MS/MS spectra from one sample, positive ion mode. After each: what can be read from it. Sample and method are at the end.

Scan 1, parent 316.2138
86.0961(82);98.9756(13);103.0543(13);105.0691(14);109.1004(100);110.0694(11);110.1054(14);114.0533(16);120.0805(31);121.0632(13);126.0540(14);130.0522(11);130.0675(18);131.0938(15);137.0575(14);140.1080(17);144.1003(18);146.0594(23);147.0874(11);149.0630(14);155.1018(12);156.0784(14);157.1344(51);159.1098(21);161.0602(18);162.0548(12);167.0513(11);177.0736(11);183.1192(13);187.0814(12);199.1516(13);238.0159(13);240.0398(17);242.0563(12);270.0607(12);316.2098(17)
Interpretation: Tentative composition C16H30NO5+. This spectrum alone may not be enough to confirm it. tR 2.9 min.

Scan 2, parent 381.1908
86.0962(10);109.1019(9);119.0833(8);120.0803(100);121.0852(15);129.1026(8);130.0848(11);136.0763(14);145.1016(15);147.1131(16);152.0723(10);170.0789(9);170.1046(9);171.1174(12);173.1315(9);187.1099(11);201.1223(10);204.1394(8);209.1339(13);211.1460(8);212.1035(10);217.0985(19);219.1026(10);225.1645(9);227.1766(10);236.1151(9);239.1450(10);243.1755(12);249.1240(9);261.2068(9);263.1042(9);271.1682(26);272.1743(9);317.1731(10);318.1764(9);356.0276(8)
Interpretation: Fragments with one fitting formula: 171.1174 C13H15+, 145.1016 C11H13+, 136.0763 C8H10NO+, 120.0803 C8H10N+, 109.1019 C8H13+, 86.0962 C5H12N+. tR 3.0 min.

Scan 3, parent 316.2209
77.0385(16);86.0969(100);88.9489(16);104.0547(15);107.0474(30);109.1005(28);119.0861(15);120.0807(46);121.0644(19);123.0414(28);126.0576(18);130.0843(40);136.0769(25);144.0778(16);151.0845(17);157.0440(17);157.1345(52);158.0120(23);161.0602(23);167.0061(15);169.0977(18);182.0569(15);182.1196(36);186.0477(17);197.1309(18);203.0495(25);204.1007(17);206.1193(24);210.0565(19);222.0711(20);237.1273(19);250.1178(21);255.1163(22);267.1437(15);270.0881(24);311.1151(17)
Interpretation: Fragments with one fitting formula: 86.0969 C5H12N+, 77.0385 C6H5+. tR 3.0 min.

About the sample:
Species: Mus musculus
Instrument: maXis
Run details: treatment stage: Treatment; time: day of treatment: d2; material: feces; method: C18 reverse phase, positive ESI LC-MS/MS; treatment: drinking water only (control)
